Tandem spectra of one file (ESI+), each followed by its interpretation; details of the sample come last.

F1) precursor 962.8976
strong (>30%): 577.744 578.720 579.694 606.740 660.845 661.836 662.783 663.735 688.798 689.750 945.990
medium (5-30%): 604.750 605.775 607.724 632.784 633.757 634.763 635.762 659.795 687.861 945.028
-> Ion formula probably C61H118NO6+. The selected precursor is its M+2 isotope peak. It comes off at 73.1 min.

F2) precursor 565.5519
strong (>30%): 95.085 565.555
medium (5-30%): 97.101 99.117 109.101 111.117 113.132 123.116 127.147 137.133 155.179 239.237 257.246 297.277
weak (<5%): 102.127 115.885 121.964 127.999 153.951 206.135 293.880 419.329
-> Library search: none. Candidate ion formulas, none certain: C37H73O3+, score 0.87. Top candidate: [M+H]+ of C37H72O3. Assuming C37H73O3+: fragments: 297.277 C19H37O2+, 239.237 C16H31O+, 155.179 C11H23+, 137.133 C10H17+, 127.147 C9H19+, 123.116 C9H15+, 113.132 C8H17+, 111.117 C8H15+, 109.101 C8H13+, 99.117 C7H15+, 97.101 C7H13+, 95.085 C7H11+. It comes off at 73.1 min.

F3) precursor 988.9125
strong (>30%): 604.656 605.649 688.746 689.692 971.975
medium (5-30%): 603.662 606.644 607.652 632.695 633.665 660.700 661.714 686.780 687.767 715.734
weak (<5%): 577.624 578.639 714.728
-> Ion formula probably C63H120NO6+. The selected precursor is its M+2 isotope peak. It comes off at 73.2 min.

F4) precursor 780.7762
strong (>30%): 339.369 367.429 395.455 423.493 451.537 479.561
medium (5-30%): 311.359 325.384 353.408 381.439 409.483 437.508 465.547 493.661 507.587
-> Ion formula probably C50H102NO4+. It comes off at 73.2 min.

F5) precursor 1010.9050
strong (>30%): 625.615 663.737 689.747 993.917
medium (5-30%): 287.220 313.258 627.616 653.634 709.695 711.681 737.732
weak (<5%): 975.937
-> Ion formula probably C65H120NO6+. It comes off at 73.2 min.

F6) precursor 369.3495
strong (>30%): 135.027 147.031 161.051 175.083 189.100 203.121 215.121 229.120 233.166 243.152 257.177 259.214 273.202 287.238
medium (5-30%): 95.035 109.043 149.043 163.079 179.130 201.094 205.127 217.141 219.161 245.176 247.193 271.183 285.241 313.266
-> Ion formula C27H45+; adduct and structure open. A better scan would help confirm this. Much of the strong signal is not assigned to this ion. It comes off at 73.2 min.

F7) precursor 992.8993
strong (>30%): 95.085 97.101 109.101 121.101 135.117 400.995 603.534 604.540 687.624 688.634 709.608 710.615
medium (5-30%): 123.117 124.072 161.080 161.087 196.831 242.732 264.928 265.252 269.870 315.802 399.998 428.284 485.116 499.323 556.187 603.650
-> Ion formula probably C65H118NO5+. It comes off at 73.3 min.
Annotated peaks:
  688.634 = C45H84O4+•
  604.540 = C39H72O4+•
  603.534 = C39H71O4+
  265.252 = C18H33O+
  161.080 = C7H13O4+
  135.117 = C10H15+
  123.117 = C9H15+
  121.101 = C9H13+
  109.101 = C8H13+
  97.101 = C7H13+
  95.085 = C7H11+

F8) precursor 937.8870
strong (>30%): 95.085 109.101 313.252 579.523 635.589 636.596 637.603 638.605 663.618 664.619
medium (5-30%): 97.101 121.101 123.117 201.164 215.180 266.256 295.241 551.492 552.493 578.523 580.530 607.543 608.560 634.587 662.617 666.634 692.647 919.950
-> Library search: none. Formula: undetermined. Small ions: 123.117 C9H15+, 121.101 C9H13+, 109.101 C8H13+, 97.101 C7H13+, 95.085 C7H11+. It comes off at 73.3 min.

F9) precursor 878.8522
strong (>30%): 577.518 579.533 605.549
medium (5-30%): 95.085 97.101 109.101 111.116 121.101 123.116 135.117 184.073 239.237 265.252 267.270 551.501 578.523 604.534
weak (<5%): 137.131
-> Ion formula probably C56H112NO5+. A better scan would help confirm this. Much of the strong signal is not assigned to this ion. It comes off at 73.3 min.

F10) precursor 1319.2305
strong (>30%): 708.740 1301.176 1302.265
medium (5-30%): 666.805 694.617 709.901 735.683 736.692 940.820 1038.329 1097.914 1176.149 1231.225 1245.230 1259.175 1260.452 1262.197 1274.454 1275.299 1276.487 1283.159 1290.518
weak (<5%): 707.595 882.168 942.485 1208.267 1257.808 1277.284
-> Ion formula probably C90H160NO4+. Another ion of the same compound would help confirm this. It comes off at 73.4 min.

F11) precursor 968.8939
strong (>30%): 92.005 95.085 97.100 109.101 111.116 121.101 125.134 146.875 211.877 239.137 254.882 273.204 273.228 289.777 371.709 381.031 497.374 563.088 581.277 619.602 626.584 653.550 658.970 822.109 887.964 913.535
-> Ion formula probably C63H118NO5+. It comes off at 73.4 min.

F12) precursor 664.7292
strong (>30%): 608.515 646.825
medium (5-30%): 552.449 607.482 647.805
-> Likely inorganic or metal-containing ion. It comes off at 73.4 min.

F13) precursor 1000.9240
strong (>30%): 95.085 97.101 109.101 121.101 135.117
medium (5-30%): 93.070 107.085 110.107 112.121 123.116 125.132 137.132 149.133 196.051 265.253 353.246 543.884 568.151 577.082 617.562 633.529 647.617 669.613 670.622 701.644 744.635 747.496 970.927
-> Ion formula probably C64H122NO6+. It comes off at 73.4 min.
Annotated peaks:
  701.644 = C46H85O4+
  353.246 = C24H33O2+
  265.253 = C18H33O+
  149.133 = C11H17+
  137.132 = C10H17+
  135.117 = C10H15+
  125.132 = C9H17+
  123.116 = C9H15+
  121.101 = C9H13+
  109.101 = C8H13+
  107.085 = C8H11+
  97.101 = C7H13+
  95.085 = C7H11+
  93.070 = C7H9+

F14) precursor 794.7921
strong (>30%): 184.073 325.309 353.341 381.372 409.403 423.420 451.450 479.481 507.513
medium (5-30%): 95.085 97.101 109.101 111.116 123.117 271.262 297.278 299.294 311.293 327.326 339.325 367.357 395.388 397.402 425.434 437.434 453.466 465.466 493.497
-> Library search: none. Formula: undetermined. Small ions: 123.117 C9H15+, 111.116 C8H15+, 109.101 C8H13+, 97.101 C7H13+, 95.085 C7H11+. It comes off at 73.5 min.

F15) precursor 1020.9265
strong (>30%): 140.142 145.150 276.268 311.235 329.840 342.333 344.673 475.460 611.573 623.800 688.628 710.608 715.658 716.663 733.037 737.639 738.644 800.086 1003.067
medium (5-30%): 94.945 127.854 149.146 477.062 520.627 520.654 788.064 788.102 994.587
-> Ion formula probably C67H122NO5+. It comes off at 73.5 min.

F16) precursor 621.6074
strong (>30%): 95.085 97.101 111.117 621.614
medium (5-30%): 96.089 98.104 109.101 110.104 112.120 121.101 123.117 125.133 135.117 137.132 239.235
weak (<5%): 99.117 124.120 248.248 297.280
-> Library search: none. Formula: undetermined. Small ions: 137.132 C10H17+, 135.117 C10H15+, 125.133 C9H17+, 123.117 C9H15+, 121.101 C9H13+, 111.117 C8H15+, 109.101 C8H13+, 97.101 C7H13+, 95.085 C7H11+. It comes off at 73.6 min.

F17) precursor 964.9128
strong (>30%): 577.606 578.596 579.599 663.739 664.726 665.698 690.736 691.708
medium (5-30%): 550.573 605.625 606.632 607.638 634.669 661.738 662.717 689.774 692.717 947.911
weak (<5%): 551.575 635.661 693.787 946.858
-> Ion formula probably C61H120NO6+. The selected precursor is its M+2 isotope peak. It comes off at 73.8 min.

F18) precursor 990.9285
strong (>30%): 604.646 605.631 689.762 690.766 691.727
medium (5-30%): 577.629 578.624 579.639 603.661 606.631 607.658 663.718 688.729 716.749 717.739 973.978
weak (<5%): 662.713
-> Ion formula probably C63H122NO6+. The selected precursor is its M+2 isotope peak. It comes off at 73.8 min.

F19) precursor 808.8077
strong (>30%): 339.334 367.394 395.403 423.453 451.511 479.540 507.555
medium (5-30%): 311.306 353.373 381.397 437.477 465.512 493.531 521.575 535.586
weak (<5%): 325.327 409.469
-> Ion formula probably C52H106NO4+. A better scan would help confirm this. It comes off at 73.8 min.

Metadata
Organism or sample type: Homo sapiens
Instrument: LTQ Orbitrap Velos
Sample metadata: time: 3 hours; treatment: MERS-CoV delta35 mutant infection; material: Calu-3 2B4 cells; method: lipidomics, positive mode
Study: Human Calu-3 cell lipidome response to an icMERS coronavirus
